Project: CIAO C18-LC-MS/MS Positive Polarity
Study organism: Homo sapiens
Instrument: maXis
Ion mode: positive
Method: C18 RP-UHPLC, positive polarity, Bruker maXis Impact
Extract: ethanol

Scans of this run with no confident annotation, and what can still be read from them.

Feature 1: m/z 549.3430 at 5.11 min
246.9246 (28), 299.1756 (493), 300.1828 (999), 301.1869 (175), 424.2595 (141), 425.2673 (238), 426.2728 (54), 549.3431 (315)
Likely formula C32H44N4O4 ([M+H]+, ion C32H45N4O4+). Class: Tetrapyrroles and derivatives. This scan alone may not settle the call.
Peaks:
- 549.3431: C32H45N4O4+ precursor
- 425.2673: C27H37O4+
- 424.2595: C25H34N3O3+
- 299.1756: C18H23N2O2+

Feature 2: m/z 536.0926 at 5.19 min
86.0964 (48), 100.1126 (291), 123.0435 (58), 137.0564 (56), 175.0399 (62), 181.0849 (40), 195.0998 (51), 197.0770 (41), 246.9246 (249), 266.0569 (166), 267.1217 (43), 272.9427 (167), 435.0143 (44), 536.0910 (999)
Low-mass fragments fit 100.1126 C6H14N+, 86.0964 C5H12N+. Possible markers: 86.0964 (leucine or isoleucine immonium). No confident formula. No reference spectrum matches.

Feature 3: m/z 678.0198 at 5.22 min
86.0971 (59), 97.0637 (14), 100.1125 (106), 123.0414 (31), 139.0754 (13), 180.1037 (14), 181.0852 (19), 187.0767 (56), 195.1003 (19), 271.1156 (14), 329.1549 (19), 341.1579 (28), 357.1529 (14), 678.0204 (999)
Low-mass fragments fit 100.1125 C6H14N+, 86.0971 C5H12N+. Possible markers: 86.0971 (leucine or isoleucine immonium). No confident formula. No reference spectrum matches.

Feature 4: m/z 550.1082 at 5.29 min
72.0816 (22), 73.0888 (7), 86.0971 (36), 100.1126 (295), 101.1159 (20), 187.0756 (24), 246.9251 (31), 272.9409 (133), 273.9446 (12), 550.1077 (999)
Low-mass fragments fit 100.1126 C6H14N+, 86.0971 C5H12N+, 72.0816 C4H10N+. Ranked ion formulas (unconfirmed): C17H28NO17S+ 0.34. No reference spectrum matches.

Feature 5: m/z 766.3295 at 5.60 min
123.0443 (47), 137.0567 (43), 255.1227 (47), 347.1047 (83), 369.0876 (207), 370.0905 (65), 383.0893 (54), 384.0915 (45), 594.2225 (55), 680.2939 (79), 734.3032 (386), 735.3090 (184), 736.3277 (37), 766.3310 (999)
Ion formula probably C41H49N3NaO10+. Class: Macrolactams.
Candidates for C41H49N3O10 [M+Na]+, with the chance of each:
- 0.44 COC1C=COC2(C)Oc3c(C)c(O)c4c(O)c(c5c(nc6cc(C)ccn65)c4c3C2=O)NC(=O)C(C)=CC=CC(C)C(O)C(C)C(O)C(C)C(O)C1C
- 0.56 not listed
Peaks:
- 766.3310: C41H49N3NaO10+ precursor
- 736.3277: C40H47N3NaO9+ loss of CH2O
- 734.3032: C40H45N3NaO9+ loss of CH4O

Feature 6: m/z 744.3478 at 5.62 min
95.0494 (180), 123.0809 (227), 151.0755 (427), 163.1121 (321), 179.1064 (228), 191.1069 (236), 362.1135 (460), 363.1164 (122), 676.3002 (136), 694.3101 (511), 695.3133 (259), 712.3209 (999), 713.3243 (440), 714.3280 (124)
Likely COC1C=COC2(C)Oc3c(C)c(O)c4c(O)c(c5c(nc6cc(C)ccn65)c4c3C2=O)NC(=O)C(C)=CC=CC(C)C(O)C(C)C(O)C(C)C(O)C1C (C41H49N3O10, [M+H]+). Class: Macrolactams.
Candidates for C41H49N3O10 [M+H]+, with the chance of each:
- 0.71 COC1C=COC2(C)Oc3c(C)c(O)c4c(O)c(c5c(nc6cc(C)ccn65)c4c3C2=O)NC(=O)C(C)=CC=CC(C)C(O)C(C)C(O)C(C)C(O)C1C
- 0.29 not listed
Peaks:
- 712.3209: C40H46N3O9+ loss of CH4O
- 694.3101: C40H44N3O8+ loss of CH6O2
- 676.3002: C40H42N3O7+ loss of CH8O3
- 362.1135: C20H16N3O4+
- 191.1069: C12H15O2+
- 179.1064: C11H15O2+
- 163.1121: C11H15O+
- 151.0755: C9H11O2+
- 95.0494: C6H7O+

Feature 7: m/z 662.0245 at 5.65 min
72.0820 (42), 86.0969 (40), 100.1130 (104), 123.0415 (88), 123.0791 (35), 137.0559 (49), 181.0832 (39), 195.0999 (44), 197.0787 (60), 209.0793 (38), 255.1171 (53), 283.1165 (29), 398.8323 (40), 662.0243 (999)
Low-mass fragments fit 100.1130 C6H14N+, 86.0969 C5H12N+, 72.0820 C4H10N+. Possible markers: 86.0969 (leucine or isoleucine immonium). No confident formula. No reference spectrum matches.

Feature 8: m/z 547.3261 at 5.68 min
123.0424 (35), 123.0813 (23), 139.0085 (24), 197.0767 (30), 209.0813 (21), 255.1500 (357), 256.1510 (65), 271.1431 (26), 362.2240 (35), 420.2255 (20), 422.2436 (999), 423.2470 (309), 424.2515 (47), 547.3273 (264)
Likely formula C32H42N4O4 ([M+H]+, ion C32H43N4O4+). Class: Tetrapyrroles and derivatives.
Peaks:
- 547.3273: C32H43N4O4+ precursor
- 422.2436: C25H32N3O3+
- 255.1500: C16H19N2O+

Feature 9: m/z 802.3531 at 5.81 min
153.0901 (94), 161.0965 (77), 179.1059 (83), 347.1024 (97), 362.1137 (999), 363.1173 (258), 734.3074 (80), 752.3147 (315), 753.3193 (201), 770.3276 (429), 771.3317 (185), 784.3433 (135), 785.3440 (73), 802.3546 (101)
Likely formula C43H51N3O12 ([M+H]+, ion C43H52N3O12+). Class: Macrolactams.
Candidates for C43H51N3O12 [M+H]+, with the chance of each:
- 0.07 COC1C=COC2(C)Oc3c(C)c(O)c4c(O)c(c5c(nc6cc(C)ccn65)c4c3C2=O)NC(=O)C(CO)=CC=CC(C)C(O)C(C)C(O)C(C)C(OC(C)=O)C1C
- 0.06 COC1C=COC2(C)Oc3c(C)c(O)c4c(O)c(c5c(nc6cc(C)ccn65)c4c3C2=O)NC(=O)C(C)=CC=CC(CO)C(O)C(C)C(O)C(C)C(OC(C)=O)C1C
- 0.03 COC1C=COC2(C)Oc3c(C)c(O)c4c(O)c(c5c(nc6cc(C)ccn65)c4c3C2=O)NC(=O)C(C)=CC=CC(C)(O)C(O)C(C)C(O)C(C)C(OC(C)=O)C1C (in silico)
- 0.84 not listed
Peaks:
- 802.3546: C43H52N3O12+ precursor
- 784.3433: C43H50N3O11+ loss of H2O
- 770.3276: C42H48N3O11+ loss of CH4O
- 752.3147: C42H46N3O10+ loss of CH6O2
- 734.3074: C42H44N3O9+ loss of CH8O3
- 362.1137: C20H16N3O4+
- 347.1024: C20H15N2O4+
- 161.0965: C11H13O+

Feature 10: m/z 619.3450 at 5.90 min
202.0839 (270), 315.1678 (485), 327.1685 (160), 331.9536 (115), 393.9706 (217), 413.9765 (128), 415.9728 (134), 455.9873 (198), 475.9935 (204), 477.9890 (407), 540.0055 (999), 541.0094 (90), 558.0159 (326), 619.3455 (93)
Ion formula probably C33H48N4NaO6+. This scan alone may not settle the call. Some main peaks are unassigned, so the spectrum may be mixed.

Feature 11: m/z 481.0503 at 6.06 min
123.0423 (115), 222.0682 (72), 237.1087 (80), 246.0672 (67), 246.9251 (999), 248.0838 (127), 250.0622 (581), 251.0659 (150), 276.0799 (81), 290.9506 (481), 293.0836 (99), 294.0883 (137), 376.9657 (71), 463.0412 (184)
Losses from the precursor: H2O to 463.0412. Ranked ion formulas (unconfirmed): C12H20N4NaO11P2+ 0.55. Top candidate: [M+Na]+ of C12H20N4O11P2. Assuming C12H20N4NaO11P2+: main product ions: 463.0412 C12H18N4NaO10P2+, 376.9657 C7H8N4NaO9P2+. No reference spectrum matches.

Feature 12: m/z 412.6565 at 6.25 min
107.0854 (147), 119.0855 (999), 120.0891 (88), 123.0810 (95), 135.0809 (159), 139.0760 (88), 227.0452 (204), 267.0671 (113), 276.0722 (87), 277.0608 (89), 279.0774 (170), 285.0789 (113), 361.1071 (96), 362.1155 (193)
Low-mass fragments fit 119.0855 C9H11+, 107.0854 C8H11+. No confident formula. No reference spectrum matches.

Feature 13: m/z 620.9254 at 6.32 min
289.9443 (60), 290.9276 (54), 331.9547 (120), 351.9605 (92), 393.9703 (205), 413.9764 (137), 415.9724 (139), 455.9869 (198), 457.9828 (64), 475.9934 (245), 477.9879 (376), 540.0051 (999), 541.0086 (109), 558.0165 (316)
Likely inorganic or metal-containing ion.

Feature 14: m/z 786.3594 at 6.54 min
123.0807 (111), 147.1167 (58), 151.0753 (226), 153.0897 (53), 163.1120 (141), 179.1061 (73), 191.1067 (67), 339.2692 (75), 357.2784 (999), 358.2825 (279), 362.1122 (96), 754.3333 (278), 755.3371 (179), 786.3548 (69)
Likely formula C43H51N3O11 ([M+H]+, ion C43H52N3O11+).
Candidates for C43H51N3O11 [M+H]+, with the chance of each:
- 0.30 Rifaximin, COC1C=COC2(C)Oc3c(C)c(O)c4c(O)c(c5c(nc6cc(C)ccn65)c4c3C2=O)NC(=O)C(C)=CC=CC(C)C(O)C(C)C(O)C(C)C(OC(C)=O)C1C
- 0.16 COC1C=COC2(C)Oc3c(C)c(O)c4c(c3C2=O)C(N)=C(Nc2ccccc2)C(=NC(=O)C(C)=CC=CC(C)C(O)C(C)C(O)C(C)C(OC(C)=O)C1C)C4=O
- 0.03 CCc1ccn2c(c1)nc1c3c4c5cc(O)c3c(O)c(c12)NC(=O)C(C)=CC=CC(C)C(O)C(C)C(O)C(C)C(OC(C)=O)C(C)C(OC)C=COC(C)(O5)C4=O
- 0.51 not listed
Peaks:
- 786.3548: C43H52N3O11+ precursor
- 754.3333: C42H48N3O10+ loss of CH4O
- 362.1122: C20H16N3O4+
- 339.2692: C24H35O+
- 191.1067: C12H15O2+
- 179.1061: C11H15O2+
- 163.1120: C11H15O+
- 151.0753: C9H11O2+
- 147.1167: C11H15+

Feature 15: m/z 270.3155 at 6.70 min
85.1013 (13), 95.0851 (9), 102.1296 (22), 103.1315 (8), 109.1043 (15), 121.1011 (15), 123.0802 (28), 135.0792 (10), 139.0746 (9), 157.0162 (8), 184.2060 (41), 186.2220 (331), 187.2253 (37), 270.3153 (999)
Ion formula C18H40N+; adduct and structure open. This scan alone may not settle the call.
Peaks:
- 270.3153: C18H40N+ precursor
- 186.2220: C12H28N+ loss of C6H12
- 184.2060: C12H26N+ loss of C6H14

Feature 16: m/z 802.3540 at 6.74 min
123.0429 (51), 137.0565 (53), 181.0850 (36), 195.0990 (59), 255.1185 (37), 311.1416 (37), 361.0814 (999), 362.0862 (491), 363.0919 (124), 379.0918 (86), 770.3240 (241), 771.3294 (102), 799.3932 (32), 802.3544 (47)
Likely formula C43H51N3O12 ([M+H]+, ion C43H52N3O12+).
Candidates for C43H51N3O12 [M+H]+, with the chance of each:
- 0.11 COC1C=COC2(C)Oc3c(C)c(O)c4c(O)c(c5c(nc6cc(C)ccn65)c4c3C2=O)NC(=O)C(C)=CC=CC(C)C(O)C(C)C(O)C(C)(O)C(OC(C)=O)C1C
- 0.09 COC1C=COC2(C)Oc3c(C)c(O)c4c(O)c(c5c(nc6cc(C)ccn65)c4c3C2=O)NC(=O)C(C)=CC=CC(C)C(O)C(C)(O)C(O)C(C)C(OC(C)=O)C1C
- 0.07 COC1C=COC2(C)Oc3c(C)c(O)c4c(O)c(c(C=Nc5ccncc5)c(O)c4c3C2=O)NC(=O)C(C)=CC=CC(C)C(O)C(C)C(O)C(C)C(OC(C)=O)C1C
- 0.06 COC1C=COC2(C)Oc3c(C)c(O)c4c(O)c(c5c(nc6cc(CO)ccn65)c4c3C2=O)NC(=O)C(C)=CC=CC(C)C(O)C(C)C(O)C(C)C(OC(C)=O)C1C
- 0.04 COC1C=COC2(C)Oc3c(C)c(O)c4c(O)c(c(C=Nc5ccccn5)c(O)c4c3C2=O)NC(=O)C(C)=CC=CC(C)C(O)C(C)C(O)C(C)C(OC(C)=O)C1C
- 0.63 not listed
Peaks:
- 802.3544: C43H52N3O12+ precursor
- 379.0918: C20H15N2O6+
- 361.0814: C20H13N2O5+

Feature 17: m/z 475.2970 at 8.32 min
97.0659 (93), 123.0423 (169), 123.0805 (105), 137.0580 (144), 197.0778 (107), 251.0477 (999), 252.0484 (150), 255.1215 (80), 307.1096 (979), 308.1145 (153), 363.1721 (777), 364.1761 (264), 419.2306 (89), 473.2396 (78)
Likely formula C28H43O4P ([M+H]+, ion C28H44O4P+).
Candidates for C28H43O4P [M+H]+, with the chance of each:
- 0.44 bis(2,4-ditert-butylphenyl) hydrogen phosphate, CC(C)(C)c1ccc(OP(=O)(O)Oc2ccc(C(C)(C)C)cc2C(C)(C)C)c(C(C)(C)C)c1
- 0.07 bis(2,6-ditert-butylphenyl) hydrogen phosphate, CC(C)(C)c1cccc(C(C)(C)C)c1OP(=O)(O)Oc1c(C(C)(C)C)cccc1C(C)(C)C
- 0.04 bis(4-tert-butylphenyl) 2-ethylhexyl phosphate, CCCCC(CC)COP(=O)(Oc1ccc(C(C)(C)C)cc1)Oc1ccc(C(C)(C)C)cc1
- 0.03 CC(C)(C)CC(C)(C)c1ccc(OP(=O)(O)Oc2ccc(C(C)(C)CC(C)(C)C)cc2)cc1
- 0.42 not listed
Peaks:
- 363.1721: C20H28O4P+
- 307.1096: C16H20O4P+
- 97.0659: C6H9O+

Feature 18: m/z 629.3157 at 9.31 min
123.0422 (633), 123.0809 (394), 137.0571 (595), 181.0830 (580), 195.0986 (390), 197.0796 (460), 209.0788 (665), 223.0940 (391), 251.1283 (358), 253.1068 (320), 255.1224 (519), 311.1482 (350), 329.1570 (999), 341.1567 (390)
No confident formula. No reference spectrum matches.

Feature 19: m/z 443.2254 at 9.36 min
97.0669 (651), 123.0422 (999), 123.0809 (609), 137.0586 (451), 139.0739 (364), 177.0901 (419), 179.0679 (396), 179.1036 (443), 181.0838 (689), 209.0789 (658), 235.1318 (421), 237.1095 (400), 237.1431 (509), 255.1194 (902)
Likely formula C20H36O9 ([M+Na]+, ion C20H36NaO9+).
Peaks:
- 179.1036: C9H16NaO2+
- 179.0679: C8H12NaO3+
- 139.0739: C6H12NaO2+

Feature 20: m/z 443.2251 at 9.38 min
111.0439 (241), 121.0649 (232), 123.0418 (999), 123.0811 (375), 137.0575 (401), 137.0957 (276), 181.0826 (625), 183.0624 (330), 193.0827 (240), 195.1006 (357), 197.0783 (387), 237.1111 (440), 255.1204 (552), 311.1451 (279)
Ion formula probably C20H36NaO9+. This scan alone may not settle the call.
Peaks:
- 311.1451: C14H24NaO6+
- 193.0827: C9H14NaO3+
- 183.0624: C7H12NaO4+
- 137.0957: C9H13O+
- 121.0649: C8H9O+
- 111.0439: C6H7O2+

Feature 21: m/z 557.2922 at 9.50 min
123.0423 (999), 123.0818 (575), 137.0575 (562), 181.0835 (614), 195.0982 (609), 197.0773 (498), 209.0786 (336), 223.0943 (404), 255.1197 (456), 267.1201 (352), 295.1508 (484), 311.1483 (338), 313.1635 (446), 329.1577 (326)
No confident formula. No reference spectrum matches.

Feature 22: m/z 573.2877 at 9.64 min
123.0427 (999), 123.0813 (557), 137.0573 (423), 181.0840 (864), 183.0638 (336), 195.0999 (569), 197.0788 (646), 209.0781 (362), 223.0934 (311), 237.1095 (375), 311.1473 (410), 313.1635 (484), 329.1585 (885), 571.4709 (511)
Ranked ion formulas (unconfirmed): C26H46NaO12+ 0.11. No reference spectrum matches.

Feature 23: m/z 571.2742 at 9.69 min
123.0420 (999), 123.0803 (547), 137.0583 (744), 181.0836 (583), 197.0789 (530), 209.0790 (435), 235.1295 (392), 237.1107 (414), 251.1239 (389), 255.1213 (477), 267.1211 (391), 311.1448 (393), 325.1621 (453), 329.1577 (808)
Ranked ion formulas (unconfirmed): C26H44NaO12+ 0.09. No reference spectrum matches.

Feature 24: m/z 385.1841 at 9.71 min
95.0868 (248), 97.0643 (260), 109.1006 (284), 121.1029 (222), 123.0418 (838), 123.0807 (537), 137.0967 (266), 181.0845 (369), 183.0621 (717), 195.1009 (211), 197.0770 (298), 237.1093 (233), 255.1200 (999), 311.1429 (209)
Low-mass fragments fit 95.0868 C7H11+. No confident formula. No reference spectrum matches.

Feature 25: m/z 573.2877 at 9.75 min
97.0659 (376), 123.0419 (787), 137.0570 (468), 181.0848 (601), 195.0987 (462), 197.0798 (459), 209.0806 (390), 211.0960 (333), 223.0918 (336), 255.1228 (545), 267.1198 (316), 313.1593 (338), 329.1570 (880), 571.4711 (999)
Low-mass fragments fit 97.0659 C6H9O+. No confident formula. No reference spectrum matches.

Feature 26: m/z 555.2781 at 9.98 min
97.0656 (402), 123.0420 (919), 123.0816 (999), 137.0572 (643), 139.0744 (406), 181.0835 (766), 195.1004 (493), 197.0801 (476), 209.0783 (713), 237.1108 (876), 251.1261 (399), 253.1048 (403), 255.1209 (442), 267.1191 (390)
No confident formula. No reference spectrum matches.

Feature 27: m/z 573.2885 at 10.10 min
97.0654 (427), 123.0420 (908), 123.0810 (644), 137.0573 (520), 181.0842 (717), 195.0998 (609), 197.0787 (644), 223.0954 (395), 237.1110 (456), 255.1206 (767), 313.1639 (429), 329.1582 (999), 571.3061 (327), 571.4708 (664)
Ranked ion formulas (unconfirmed): C26H46NaO12+ 0.10. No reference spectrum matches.

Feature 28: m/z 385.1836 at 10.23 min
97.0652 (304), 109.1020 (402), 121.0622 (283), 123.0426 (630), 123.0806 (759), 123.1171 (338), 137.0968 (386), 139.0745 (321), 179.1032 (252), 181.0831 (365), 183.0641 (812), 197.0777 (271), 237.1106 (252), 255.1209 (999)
Low-mass fragments fit 123.1171 C9H15+, 109.1020 C8H13+. Ranked ion formulas (unconfirmed): C17H30NaO8+ 0.16. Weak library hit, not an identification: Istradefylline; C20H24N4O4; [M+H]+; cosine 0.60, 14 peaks.

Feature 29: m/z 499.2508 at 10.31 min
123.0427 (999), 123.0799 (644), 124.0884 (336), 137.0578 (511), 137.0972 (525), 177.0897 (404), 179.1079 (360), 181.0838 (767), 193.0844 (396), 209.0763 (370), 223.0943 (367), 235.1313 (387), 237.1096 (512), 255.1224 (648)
Ion formula probably C23H40NaO10+.
Peaks:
- 235.1313: C12H20NaO3+
- 223.0943: C10H16NaO4+
- 193.0844: C9H14NaO3+
- 179.1079: C11H15O2+
- 177.0897: C9H14NaO2+
- 137.0972: C9H13O+
